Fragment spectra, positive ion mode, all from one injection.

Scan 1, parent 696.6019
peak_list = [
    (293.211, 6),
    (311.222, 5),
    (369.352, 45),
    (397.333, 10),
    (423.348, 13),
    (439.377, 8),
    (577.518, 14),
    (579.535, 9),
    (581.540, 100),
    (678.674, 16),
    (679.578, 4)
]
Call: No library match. Candidate ion formulas, none certain: C44H78N3O3+ (score 0.12, explains 82%). Elutes at 9.0 min.

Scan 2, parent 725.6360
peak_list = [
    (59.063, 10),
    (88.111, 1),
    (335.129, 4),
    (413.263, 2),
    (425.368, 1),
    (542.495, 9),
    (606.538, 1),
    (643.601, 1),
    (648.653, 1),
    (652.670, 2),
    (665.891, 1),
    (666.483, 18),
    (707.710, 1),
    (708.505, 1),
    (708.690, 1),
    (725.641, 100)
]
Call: Tentative composition C43H85N2O6+. This ion alone may not settle the call. Elutes at 9.1 min.

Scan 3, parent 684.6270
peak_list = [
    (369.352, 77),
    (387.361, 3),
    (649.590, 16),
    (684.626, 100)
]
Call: Fragment formulas: 649.590 C45H77O2+, 369.352 C27H45+. Ion C45H82NO3+, likely [M+NH4]+ of C45H78O3; structure open. Class: Steroids and steroid derivatives. Estimated probability 0.89. Elutes at 9.9 min.

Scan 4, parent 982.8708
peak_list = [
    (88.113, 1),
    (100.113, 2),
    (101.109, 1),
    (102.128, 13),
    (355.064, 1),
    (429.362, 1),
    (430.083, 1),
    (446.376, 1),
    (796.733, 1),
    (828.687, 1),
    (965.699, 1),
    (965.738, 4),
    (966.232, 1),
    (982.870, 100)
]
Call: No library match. No confident formula. Fragments with one fitting formula: 102.128 C6H16N+, 100.113 C6H14N+, 88.113 C5H14N+. Elutes at 10.3 min.

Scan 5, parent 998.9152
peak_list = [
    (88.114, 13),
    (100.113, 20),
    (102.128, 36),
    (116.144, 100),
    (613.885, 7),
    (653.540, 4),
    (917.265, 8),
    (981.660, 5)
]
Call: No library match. No confident formula. Fragments with one fitting formula: 116.144 C7H18N+, 102.128 C6H16N+, 100.113 C6H14N+. Elutes at 10.4 min.

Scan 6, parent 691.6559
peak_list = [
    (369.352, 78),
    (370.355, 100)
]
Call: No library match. Candidate ion formulas, none certain: C43H88NaO4+ (score 0.12, explains 89%). Elutes at 10.6 min.

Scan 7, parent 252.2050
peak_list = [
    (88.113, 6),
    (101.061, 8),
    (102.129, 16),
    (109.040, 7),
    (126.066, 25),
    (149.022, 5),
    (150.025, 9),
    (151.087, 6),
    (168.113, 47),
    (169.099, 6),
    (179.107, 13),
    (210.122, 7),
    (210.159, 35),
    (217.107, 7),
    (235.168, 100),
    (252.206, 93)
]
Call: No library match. No confident formula. Losses from the precursor: C3H6 to 210.159. Fragments with one fitting formula: 126.066 C5H8N3O+, 102.129 C6H16N+, 88.113 C5H14N+. Elutes at 11.3 min.

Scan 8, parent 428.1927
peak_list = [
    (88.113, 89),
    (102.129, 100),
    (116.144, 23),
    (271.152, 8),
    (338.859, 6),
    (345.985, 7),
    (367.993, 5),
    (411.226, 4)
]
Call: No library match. No confident formula. Fragments with one fitting formula: 116.144 C7H18N+, 102.129 C6H16N+. Elutes at 11.5 min.

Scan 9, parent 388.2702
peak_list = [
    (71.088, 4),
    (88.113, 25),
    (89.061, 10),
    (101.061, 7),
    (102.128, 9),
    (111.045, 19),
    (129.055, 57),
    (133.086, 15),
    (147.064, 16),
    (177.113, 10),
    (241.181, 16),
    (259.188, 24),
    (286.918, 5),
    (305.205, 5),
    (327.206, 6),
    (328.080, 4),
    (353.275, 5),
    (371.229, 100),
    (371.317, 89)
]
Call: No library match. No confident formula. Fragments with one fitting formula: 133.086 C6H13O3+, 111.045 C6H7O2+, 88.113 C5H14N+. Elutes at 12.0 min.

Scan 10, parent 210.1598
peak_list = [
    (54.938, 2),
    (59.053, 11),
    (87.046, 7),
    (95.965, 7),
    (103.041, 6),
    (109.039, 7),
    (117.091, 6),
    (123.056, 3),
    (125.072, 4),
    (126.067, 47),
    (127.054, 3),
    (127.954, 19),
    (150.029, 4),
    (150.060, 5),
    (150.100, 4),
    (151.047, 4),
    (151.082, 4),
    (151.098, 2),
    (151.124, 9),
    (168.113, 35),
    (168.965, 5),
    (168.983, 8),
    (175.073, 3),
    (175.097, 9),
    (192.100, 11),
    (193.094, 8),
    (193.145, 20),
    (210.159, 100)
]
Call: Tentative composition C11H20N3O+. The call may need more than this one scan. Elutes at 12.4 min.

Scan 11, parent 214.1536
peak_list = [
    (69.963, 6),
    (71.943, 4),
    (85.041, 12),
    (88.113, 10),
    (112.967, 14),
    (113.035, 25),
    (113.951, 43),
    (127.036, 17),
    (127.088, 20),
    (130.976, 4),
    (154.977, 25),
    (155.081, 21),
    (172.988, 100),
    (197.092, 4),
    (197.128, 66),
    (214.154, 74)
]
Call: Tentative composition C10H20N3O2+. The call may need more than this one scan. Elutes at 13.1 min.

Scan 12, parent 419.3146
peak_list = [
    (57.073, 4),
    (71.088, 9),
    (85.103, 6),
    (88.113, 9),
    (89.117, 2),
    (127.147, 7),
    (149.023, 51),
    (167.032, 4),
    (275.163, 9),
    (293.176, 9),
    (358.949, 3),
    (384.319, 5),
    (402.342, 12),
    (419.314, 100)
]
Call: Tentative composition C26H43O4+. The call may need more than this one scan. Estimated probability 0.70. Elutes at 13.1 min.

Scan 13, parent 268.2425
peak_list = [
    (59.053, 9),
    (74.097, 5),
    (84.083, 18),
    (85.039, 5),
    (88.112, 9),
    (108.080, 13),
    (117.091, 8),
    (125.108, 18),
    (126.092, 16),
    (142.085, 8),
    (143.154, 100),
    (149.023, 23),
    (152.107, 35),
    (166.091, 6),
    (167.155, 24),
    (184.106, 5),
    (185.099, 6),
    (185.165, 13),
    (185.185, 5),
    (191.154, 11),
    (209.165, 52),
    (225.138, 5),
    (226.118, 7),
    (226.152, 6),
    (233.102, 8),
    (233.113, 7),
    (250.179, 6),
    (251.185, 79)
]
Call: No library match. No confident formula. Elutes at 13.4 min.

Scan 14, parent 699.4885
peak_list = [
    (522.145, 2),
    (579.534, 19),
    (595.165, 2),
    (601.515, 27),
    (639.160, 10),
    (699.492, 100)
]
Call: Peaks explained: 601.515 C37H70NaO4+, 579.534 C35H72NaO4+. Ion C37H73NaO8P+, likely [M+Na]+ of C37H73O8P; structure open. Class: Glycerophospholipids. Estimated probability 0.81. Elutes at 14.5 min.

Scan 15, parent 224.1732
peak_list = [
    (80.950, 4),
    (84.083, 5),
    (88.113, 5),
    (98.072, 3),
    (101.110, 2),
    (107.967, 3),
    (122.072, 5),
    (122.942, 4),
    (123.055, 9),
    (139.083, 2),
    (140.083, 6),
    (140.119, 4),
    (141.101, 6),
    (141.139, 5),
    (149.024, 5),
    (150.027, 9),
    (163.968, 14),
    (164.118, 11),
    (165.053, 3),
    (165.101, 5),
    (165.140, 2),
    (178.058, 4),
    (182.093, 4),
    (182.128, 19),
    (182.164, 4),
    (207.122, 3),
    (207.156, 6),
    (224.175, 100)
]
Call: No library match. No confident formula. Losses from the precursor: C2H2O to 182.164, C3H9N to 165.101. Fragments with one fitting formula: 141.139 C8H17N2+, 88.113 C5H14N+. Elutes at 14.7 min.

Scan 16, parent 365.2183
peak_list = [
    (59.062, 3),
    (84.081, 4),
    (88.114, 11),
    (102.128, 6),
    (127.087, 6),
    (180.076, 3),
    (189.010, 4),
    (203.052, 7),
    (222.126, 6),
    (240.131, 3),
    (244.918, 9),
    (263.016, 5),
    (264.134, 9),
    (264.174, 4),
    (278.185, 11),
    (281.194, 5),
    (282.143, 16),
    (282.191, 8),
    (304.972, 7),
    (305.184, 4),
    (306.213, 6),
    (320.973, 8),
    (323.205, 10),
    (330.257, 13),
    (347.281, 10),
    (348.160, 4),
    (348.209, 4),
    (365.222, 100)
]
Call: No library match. No confident formula. Fragments with one fitting formula: 127.087 C6H11N2O+, 102.128 C6H16N+, 84.081 C5H10N+. Often a marker: 84.081 (lysine or pipecolate immonium); isomers are possible. Elutes at 14.8 min.

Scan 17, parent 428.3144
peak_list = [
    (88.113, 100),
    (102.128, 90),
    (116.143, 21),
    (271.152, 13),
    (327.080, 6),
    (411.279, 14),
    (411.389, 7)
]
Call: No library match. No confident formula. Fragments with one fitting formula: 116.143 C7H18N+, 102.128 C6H16N+. Elutes at 16.8 min.

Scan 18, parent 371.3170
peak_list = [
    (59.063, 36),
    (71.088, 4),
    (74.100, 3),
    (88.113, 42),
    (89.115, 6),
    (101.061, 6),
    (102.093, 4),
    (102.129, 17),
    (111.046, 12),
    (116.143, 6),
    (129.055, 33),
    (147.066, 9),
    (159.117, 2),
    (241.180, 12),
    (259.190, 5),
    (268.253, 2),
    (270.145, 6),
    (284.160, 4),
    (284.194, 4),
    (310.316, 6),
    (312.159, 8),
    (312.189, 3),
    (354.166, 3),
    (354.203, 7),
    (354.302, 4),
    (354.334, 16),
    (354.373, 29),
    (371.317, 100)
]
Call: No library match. No confident formula. Fragments with one fitting formula: 159.117 C12H15+, 116.143 C7H18N+. Elutes at 17.2 min.

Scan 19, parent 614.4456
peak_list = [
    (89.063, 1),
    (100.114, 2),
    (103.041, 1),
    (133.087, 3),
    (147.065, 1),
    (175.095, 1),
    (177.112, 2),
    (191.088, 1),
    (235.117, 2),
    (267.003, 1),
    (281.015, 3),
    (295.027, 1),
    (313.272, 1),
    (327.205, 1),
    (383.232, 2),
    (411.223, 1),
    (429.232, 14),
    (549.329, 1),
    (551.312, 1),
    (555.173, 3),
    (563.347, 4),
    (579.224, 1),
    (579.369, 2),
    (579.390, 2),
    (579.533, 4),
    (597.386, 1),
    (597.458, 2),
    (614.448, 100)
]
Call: Peaks explained: 429.232 C18H37O11+, 313.272 C19H37O3+, 235.117 C10H19O6+, 177.112 C8H17O4+, 147.065 C6H11O4+, 133.087 C6H13O3+. Tentatively CCCCCCCCCCCCOCCOCCOCCOCCOCCOCCOCCOCCOCC(=O)O or a related isomer (C30H60O11, [M+NH4]+). Elutes at 17.3 min.

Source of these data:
Species: Homo sapiens
Clinical group: control (non-SIDS death)
Method: positive mode
Material: postmortem serum
Study: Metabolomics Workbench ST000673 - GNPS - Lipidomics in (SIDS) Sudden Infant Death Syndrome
